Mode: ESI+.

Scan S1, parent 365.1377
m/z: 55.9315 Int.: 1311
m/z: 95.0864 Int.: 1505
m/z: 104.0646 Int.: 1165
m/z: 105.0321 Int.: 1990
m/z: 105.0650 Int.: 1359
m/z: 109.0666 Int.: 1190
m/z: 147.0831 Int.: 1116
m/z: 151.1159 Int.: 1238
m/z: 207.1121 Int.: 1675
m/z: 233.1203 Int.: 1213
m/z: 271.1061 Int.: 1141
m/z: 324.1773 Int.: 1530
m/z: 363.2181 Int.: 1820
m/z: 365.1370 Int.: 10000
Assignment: Ion formula probably C20H22NaO5+. This ion alone may not settle the call. Some main peaks are unassigned, so the spectrum may be mixed. Eluted at 5.7 min.

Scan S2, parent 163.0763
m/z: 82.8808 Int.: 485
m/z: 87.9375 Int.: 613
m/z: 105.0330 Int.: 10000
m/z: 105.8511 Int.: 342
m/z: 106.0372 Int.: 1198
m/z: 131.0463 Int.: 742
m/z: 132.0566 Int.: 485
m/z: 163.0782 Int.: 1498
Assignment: Ion formula probably C10H11O2+. This scan alone may not settle the call. (p = 0.68). Eluted at 5.8 min.
Peaks:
105.0330 = C7H5O+ loss of C3H6O
Chance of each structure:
Allyl benzoate, C=CCOC(=O)c1ccccc1 as [M+H]+, p=0.24
Benzoylacetone, CC(=O)CC(=O)c1ccccc1 as [M+H]+, p=0.07
3-hydroxypropyl benzoate, O=C(OCCCO)c1ccccc1 as [M+H-H2O]+, p=0.04
something else, p=0.65

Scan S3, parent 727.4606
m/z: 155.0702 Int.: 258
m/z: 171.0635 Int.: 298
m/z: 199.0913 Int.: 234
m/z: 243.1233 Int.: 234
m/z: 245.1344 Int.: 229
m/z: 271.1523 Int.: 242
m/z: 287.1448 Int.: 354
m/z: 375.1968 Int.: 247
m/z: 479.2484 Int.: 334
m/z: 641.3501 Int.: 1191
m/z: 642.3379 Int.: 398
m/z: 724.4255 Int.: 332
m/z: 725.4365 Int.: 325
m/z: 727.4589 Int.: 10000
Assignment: Ion C37H68NaO12+, likely [M+Na]+ of C37H68O12; structure open. This scan alone may not settle the call. (p = 0.83). Eluted at 6.0 min.
Peaks:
155.0702 = C8H11O3+
171.0635 = C6H12NaO4+
243.1233 = C12H19O5+
245.1344 = C10H22NaO5+
287.1448 = C12H24NaO6+
641.3501 = C31H54NaO12+ loss of C6H14
727.4589 = C37H68NaO12+ (precursor)

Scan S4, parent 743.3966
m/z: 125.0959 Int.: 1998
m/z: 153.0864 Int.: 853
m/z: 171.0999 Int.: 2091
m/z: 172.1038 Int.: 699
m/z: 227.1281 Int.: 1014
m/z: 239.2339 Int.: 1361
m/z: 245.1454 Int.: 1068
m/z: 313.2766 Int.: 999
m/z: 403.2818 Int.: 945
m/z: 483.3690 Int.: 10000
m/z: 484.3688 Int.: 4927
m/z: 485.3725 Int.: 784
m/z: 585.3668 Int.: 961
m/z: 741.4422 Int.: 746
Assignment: Likely the lipid PI 25:1;O2 (C34H63O15P, [M+H]+). (p = 0.82). Eluted at 6.0 min.
Peaks:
125.0959 = C8H13O+
227.1281 = C12H19O4+
403.2818 = C25H39O4+
483.3690 = C28H51O6+
585.3668 = C31H53O10+

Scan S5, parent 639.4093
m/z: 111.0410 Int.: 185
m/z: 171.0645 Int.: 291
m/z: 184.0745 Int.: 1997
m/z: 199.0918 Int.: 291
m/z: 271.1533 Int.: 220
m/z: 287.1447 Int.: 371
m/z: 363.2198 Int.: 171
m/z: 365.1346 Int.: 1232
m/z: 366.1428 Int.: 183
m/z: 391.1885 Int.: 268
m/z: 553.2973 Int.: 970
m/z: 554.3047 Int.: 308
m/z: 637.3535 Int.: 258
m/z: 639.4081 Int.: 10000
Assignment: No confident match or formula. Eluted at 6.0 min.

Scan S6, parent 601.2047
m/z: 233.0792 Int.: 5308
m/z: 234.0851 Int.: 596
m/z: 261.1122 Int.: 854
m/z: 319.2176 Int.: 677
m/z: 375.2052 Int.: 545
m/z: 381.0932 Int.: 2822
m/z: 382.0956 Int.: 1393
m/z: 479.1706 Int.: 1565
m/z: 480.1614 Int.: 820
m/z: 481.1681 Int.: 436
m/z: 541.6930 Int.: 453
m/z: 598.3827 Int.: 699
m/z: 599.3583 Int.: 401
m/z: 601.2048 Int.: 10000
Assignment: No confident match or formula. Eluted at 6.2 min.

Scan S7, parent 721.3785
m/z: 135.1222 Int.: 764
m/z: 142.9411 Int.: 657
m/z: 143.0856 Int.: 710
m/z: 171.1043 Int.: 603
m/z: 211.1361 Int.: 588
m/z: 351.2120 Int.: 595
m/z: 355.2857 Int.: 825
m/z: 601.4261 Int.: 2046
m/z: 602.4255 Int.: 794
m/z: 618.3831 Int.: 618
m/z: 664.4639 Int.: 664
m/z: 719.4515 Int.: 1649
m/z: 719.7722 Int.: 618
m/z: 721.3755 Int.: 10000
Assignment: Small ions: 143.0856 C11H11+. Eluted at 6.5 min.

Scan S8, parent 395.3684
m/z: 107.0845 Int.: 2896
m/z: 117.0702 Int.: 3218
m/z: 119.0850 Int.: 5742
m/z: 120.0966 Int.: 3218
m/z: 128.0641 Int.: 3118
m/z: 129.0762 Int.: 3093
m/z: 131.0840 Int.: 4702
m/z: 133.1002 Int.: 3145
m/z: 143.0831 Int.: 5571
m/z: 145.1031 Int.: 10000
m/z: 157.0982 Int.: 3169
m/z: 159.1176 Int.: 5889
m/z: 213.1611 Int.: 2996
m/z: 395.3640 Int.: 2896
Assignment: Composition C29H47+; not identified further. This scan alone may not settle the call. Some main peaks are unassigned, so the spectrum may be mixed. Eluted at 6.6 min.

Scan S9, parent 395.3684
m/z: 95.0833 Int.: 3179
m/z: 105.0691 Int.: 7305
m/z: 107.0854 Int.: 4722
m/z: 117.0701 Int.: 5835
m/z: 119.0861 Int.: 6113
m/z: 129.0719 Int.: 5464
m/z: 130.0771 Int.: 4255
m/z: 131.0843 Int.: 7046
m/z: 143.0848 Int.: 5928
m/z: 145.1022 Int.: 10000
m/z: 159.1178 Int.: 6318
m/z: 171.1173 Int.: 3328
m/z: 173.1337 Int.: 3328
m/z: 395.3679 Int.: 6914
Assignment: Ion C29H47+, likely [M+H-2H2O]+ of C29H50O2; structure open. Eluted at 6.7 min.

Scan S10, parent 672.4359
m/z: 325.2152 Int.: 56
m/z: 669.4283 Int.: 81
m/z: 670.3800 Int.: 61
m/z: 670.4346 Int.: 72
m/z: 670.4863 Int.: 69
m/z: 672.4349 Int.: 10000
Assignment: Ion formula probably C40H67BrNO2+. Eluted at 7.0 min.

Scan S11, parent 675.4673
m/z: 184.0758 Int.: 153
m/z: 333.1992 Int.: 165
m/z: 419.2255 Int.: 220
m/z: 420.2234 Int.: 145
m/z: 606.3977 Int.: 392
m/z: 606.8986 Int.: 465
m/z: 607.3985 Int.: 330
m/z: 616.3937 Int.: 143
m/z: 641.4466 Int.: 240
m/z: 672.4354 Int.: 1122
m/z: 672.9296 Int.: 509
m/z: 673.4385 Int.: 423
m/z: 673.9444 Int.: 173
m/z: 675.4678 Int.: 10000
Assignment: Precursor loses C3H9N to 616.3937. Eluted at 7.1 min.

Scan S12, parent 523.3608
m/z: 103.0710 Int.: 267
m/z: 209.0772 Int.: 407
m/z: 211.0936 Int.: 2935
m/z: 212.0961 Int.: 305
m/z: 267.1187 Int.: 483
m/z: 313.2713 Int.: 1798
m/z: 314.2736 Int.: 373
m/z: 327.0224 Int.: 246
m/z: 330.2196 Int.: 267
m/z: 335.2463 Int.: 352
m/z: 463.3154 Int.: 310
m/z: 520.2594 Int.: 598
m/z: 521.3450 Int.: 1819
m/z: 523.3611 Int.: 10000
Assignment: Composition C28H52NaO7+; not identified further. This scan alone may not settle the call. Eluted at 7.2 min.

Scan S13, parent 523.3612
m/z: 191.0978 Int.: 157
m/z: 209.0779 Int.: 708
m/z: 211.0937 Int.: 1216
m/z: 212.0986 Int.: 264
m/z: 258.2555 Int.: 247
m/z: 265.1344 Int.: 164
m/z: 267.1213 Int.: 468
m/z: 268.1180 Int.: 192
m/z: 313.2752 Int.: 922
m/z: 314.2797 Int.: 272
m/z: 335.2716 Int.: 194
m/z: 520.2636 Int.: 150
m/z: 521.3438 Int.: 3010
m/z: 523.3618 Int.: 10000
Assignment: Composition C28H52NaO7+; not identified further. Class: Glycerolipids. (p = 1.00). Eluted at 7.3 min.
Peaks:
209.0779 = C9H14NaO4+
211.0937 = C9H16NaO4+
313.2752 = C19H37O3+
335.2716 = C25H35+
523.3618 = C28H52NaO7+ (precursor)

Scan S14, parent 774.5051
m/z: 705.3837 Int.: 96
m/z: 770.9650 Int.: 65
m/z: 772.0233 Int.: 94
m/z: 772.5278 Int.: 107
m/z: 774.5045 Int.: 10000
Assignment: Ion formula probably C44H73NO8P+. This scan alone may not settle the call. Eluted at 7.5 min.

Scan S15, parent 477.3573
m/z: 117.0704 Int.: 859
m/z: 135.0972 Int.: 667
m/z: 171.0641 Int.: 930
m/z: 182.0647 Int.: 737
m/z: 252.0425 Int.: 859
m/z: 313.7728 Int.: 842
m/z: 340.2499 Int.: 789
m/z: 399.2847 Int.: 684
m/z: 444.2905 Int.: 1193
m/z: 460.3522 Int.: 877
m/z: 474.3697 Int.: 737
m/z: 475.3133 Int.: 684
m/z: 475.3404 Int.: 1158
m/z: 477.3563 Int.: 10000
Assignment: Ion formula probably C29H49O5+. This scan alone may not settle the call. Eluted at 7.9 min.

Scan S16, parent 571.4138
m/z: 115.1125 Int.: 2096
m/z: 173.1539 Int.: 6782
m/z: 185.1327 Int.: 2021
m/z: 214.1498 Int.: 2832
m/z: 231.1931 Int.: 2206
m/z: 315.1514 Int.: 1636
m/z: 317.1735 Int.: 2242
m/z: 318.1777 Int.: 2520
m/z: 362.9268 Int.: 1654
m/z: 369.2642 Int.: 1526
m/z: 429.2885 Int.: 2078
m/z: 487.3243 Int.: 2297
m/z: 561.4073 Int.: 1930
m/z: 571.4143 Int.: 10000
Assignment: Small ions: 173.1539 C10H21O2+, 115.1125 C7H15O+. Eluted at 7.9 min.

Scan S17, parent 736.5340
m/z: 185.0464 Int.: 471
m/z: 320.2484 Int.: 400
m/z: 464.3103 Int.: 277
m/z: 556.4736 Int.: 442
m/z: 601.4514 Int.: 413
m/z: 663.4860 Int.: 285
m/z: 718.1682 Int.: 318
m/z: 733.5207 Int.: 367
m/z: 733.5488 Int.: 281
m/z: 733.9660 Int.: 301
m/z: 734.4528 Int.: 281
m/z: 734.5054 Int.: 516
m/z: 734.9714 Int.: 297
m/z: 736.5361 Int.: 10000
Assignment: Composition C40H75NNaO9+; not identified further. This ion alone may not settle the call. Eluted at 8.1 min.

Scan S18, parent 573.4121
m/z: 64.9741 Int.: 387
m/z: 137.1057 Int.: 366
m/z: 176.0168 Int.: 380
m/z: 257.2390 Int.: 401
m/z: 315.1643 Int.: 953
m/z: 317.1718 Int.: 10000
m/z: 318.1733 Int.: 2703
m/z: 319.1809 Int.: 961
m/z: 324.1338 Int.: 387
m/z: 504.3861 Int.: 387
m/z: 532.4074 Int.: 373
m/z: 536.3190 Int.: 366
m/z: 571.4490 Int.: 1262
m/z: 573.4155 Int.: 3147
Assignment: Ion C33H58NaO6+, likely [M+Na]+ of C33H58O6; structure open. This scan alone may not settle the call. (p = 0.84). Eluted at 8.2 min.
Peaks:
317.1718 = C17H26NaO4+
573.4155 = C33H58NaO6+ (precursor)

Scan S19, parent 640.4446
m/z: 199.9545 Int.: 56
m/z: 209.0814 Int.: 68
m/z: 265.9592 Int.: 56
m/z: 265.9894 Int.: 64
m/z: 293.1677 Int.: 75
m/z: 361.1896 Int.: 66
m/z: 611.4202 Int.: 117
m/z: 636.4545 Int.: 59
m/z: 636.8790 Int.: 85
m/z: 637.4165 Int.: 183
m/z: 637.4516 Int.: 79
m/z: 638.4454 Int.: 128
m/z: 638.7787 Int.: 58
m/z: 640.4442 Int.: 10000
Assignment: Ion formula probably C37H64NNaO4P+. This scan alone may not settle the call. Eluted at 8.3 min.

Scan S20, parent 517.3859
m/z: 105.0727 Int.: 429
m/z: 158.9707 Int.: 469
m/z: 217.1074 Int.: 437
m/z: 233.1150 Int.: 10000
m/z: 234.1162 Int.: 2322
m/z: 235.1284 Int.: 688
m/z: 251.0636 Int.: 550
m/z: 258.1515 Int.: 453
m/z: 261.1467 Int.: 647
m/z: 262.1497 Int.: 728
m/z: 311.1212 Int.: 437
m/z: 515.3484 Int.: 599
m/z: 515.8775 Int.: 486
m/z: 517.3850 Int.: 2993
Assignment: Ion C30H54NaO5+, likely [M+Na]+ of C30H54O5; structure open. This scan alone may not settle the call. (p = 0.82). Eluted at 8.3 min.
Peaks:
217.1074 = C10H17O5+
233.1150 = C12H18NaO3+
517.3850 = C30H54NaO5+ (precursor)

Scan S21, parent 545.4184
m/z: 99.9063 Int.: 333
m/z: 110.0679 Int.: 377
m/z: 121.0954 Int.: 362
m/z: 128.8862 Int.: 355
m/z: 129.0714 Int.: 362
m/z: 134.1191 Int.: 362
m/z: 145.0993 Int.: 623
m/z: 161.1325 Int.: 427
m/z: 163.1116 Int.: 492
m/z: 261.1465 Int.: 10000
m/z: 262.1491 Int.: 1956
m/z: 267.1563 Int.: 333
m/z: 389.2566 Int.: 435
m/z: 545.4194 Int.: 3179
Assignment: Ion formula probably C32H58NaO5+. (p = 0.73). Eluted at 8.4 min.
Peaks:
161.1325 = C12H17+
163.1116 = C11H15O+
261.1465 = C14H22NaO3+
545.4194 = C32H58NaO5+ (precursor)

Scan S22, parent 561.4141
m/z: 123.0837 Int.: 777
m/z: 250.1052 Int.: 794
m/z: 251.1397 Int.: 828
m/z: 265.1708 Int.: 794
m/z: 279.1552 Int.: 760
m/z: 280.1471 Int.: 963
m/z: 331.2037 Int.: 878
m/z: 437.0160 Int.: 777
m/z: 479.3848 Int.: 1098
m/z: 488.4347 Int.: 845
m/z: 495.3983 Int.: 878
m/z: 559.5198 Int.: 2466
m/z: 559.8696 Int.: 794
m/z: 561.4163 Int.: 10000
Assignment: Ion formula probably C34H57O6+. This scan alone may not settle the call. Eluted at 8.5 min.

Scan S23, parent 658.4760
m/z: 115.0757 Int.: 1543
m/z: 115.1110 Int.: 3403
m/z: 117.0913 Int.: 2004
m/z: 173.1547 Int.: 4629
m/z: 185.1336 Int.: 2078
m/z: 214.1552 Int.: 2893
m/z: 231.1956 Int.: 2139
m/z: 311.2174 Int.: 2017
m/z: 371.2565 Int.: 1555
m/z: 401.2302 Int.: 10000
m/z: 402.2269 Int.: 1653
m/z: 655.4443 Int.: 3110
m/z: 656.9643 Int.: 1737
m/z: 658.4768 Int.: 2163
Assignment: Ion formula probably C38H66NaO7+. The selected precursor is its M+1 isotope peak. (p = 0.59). Eluted at 8.5 min.

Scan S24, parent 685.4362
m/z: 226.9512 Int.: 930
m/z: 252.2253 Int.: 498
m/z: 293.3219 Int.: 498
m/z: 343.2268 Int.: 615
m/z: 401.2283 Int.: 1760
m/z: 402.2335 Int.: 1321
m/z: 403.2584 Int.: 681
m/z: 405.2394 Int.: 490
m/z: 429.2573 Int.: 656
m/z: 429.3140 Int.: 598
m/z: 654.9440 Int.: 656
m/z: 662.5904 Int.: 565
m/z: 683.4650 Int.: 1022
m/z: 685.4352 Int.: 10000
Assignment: Composition C42H63NaO4P+; not identified further. This ion alone may not settle the call. Eluted at 8.6 min.

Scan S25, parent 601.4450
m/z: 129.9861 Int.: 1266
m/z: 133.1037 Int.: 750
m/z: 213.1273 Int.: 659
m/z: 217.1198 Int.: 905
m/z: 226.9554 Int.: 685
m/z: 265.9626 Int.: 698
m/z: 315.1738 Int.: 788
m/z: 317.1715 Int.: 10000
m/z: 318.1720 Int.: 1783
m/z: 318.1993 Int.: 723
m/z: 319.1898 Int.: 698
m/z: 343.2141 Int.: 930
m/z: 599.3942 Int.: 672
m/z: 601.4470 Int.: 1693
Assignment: Ion formula probably C37H61O6+. This scan alone may not settle the call. Some main peaks are unassigned, so the spectrum may be mixed. Eluted at 8.6 min.

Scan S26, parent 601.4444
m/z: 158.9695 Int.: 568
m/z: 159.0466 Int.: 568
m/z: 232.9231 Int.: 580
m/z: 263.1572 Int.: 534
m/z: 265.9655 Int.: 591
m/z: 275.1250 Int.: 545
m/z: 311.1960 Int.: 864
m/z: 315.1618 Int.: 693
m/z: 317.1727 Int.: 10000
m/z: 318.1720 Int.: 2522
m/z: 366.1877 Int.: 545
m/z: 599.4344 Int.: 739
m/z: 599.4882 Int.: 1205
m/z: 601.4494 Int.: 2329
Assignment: Ion formula probably C37H61O6+. This scan alone may not settle the call. (p = 0.82). Eluted at 8.6 min.
Peaks:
317.1727 = C19H25O4+
601.4494 = C37H61O6+ (precursor)

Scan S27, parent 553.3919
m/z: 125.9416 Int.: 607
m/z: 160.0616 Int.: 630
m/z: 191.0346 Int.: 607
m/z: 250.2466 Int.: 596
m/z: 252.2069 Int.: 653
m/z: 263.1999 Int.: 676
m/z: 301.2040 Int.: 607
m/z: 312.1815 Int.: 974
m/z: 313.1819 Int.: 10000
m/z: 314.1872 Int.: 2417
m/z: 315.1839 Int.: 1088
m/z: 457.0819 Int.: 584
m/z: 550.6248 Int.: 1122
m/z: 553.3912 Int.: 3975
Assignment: Ion formula probably C30H58NaO5S+. This scan alone may not settle the call. (p = 0.67). Eluted at 8.7 min.
Peaks:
263.1999 = C17H27O2+
553.3912 = C30H58NaO5S+ (precursor)
Chance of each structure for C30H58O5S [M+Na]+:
Didodecyl 3,3'-sulphinylbispropionate, CCCCCCCCCCCCOC(=O)CC[S+]([O-])CCC(=O)OCCCCCCCCCCCC, p=0.24
something else, p=0.76

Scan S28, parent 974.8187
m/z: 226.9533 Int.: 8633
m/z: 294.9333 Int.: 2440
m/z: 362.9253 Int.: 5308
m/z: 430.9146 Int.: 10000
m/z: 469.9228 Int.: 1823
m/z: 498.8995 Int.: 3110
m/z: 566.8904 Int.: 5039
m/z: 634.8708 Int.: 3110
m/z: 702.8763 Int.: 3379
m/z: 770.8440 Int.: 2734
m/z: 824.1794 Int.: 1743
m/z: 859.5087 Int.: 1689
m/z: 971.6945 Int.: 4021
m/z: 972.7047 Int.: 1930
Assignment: Ion formula probably C63H108NO6+. Some main peaks are unassigned, so the spectrum may be mixed. Eluted at 9.5 min.

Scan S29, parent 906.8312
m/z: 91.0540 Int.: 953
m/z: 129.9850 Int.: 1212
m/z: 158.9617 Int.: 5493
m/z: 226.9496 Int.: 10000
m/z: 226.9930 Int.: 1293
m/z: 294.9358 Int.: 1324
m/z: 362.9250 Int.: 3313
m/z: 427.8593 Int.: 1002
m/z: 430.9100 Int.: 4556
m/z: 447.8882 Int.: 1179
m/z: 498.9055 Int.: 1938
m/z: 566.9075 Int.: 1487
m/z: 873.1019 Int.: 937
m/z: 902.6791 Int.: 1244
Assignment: Reads as salt cluster ion (C13H13O26Na14+). This scan alone may not settle the call. (p = 0.67). Eluted at 9.5 min.

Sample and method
Study organism: Homo sapiens
Mass spectrometer: maXis
Preparation in this study: Swabs of laptop surface extracted and analysed by LC-MS/MS on a Bruker maXis instrument.
Study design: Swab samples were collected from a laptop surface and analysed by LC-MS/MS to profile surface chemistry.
Setting: laptop surface
Material: laptop surface swab
Dataset: laptop v3
